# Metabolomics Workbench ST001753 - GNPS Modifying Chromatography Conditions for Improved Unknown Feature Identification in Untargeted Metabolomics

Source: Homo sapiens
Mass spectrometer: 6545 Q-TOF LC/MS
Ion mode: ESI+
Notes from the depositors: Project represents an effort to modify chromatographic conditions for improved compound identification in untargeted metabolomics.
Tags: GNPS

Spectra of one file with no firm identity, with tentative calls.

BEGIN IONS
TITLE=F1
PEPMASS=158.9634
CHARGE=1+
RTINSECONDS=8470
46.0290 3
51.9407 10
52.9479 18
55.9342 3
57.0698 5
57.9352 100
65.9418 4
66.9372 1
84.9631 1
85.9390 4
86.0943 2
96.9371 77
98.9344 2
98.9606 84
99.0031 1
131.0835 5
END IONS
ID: Reads as inorganic or metal-containing ion. Estimated probability 0.80.

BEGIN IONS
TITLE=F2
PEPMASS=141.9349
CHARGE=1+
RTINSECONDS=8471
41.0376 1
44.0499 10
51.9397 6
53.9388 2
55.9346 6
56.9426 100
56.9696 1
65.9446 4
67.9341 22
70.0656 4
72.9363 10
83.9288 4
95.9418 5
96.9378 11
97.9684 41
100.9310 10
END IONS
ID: Reads as inorganic or metal-containing ion. Estimated probability 0.80.

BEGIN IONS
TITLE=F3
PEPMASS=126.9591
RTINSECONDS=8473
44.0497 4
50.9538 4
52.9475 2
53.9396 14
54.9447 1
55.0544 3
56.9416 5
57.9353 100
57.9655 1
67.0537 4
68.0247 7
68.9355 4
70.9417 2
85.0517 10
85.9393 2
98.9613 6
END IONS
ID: Reads as inorganic or metal-containing ion. Estimated probability 0.80.

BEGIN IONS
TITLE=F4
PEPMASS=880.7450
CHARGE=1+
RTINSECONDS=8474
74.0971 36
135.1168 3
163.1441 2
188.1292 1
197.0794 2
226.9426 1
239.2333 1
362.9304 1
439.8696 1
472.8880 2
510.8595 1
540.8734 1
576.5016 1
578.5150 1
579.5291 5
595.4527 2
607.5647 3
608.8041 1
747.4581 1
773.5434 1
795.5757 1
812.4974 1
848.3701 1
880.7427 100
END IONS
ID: Fragments with one fitting formula: 135.1168 C10H15+, 74.0971 C4H12N+.

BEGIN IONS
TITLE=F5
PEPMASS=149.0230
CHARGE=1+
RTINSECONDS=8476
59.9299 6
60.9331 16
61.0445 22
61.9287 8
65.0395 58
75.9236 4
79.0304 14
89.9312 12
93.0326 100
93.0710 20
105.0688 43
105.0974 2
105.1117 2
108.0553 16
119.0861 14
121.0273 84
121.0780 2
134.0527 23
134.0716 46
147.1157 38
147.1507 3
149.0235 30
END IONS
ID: Ion formula C8H5O3+; adduct and structure open.

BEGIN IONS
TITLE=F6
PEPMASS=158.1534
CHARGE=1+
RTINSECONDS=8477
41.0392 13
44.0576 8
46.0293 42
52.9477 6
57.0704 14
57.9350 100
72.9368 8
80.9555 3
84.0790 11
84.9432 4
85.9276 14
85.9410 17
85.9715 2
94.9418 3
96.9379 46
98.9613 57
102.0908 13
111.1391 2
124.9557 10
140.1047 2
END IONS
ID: Best ion formula, uncertain: C9H20NO+. The call may need more than this one scan. Much of the strong signal is not assigned to this ion.

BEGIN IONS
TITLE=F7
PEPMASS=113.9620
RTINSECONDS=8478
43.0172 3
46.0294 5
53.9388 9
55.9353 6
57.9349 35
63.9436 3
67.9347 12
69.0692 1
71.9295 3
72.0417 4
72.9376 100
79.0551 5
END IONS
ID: Reads as inorganic or metal-containing ion. Estimated probability 0.80.

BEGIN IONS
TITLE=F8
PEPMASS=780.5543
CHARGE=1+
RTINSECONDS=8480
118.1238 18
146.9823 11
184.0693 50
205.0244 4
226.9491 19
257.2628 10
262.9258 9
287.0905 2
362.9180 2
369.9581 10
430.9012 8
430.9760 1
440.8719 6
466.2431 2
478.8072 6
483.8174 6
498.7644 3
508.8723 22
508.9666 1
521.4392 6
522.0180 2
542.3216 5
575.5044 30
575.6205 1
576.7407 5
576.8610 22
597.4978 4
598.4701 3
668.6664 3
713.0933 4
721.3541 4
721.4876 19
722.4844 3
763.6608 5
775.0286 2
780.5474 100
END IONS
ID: Best ion formula, uncertain: C44H79NO8P+.

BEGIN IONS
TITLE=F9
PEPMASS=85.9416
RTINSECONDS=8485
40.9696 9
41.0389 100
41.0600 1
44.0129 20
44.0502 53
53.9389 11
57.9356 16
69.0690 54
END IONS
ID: No annotation.

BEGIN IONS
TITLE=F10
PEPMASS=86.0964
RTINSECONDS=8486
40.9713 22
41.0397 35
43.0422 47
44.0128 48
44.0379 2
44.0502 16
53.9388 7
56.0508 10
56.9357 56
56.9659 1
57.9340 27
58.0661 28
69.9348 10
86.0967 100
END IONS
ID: Likely formula C5H11N ([M+H]+, ion C5H12N+).

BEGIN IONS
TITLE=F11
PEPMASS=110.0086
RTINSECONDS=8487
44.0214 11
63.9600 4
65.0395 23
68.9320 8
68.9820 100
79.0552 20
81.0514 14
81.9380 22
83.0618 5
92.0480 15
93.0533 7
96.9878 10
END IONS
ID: No annotation.

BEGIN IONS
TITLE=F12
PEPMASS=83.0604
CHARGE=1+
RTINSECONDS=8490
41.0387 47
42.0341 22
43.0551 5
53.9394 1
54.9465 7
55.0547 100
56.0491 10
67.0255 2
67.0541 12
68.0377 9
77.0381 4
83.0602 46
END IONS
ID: Likely formula C4H6N2 ([M+H]+, ion C4H7N2+).

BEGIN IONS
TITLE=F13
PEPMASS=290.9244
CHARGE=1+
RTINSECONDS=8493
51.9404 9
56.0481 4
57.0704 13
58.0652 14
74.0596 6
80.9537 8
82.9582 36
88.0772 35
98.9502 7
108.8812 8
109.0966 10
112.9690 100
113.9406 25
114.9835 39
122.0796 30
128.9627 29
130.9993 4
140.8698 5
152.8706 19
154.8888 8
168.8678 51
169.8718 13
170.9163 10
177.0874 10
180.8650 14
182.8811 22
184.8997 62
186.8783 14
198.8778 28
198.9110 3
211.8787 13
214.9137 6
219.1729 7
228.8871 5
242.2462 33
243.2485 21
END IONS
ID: Fragments with one fitting formula: 74.0596 C3H8NO+, 58.0652 C3H8N+, 57.0704 C4H9+.

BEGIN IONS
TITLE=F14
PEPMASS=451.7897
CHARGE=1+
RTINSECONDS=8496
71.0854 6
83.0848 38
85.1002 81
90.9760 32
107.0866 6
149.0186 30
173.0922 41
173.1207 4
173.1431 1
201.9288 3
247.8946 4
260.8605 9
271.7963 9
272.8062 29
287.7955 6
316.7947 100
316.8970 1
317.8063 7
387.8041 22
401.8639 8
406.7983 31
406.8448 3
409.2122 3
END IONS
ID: Fragments with one fitting formula: 85.1002 C6H13+, 83.0848 C6H11+, 71.0854 C5H11+.

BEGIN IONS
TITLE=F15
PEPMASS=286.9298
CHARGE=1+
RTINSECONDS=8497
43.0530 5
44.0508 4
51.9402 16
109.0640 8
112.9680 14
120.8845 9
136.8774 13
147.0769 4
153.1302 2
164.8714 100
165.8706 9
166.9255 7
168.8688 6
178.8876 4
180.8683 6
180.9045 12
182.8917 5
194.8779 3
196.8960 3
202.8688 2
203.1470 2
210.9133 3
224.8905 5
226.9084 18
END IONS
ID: Mass differences fit C2H4O2 to 226.9084. Fragments with one fitting formula: 43.0530 C3H7+.
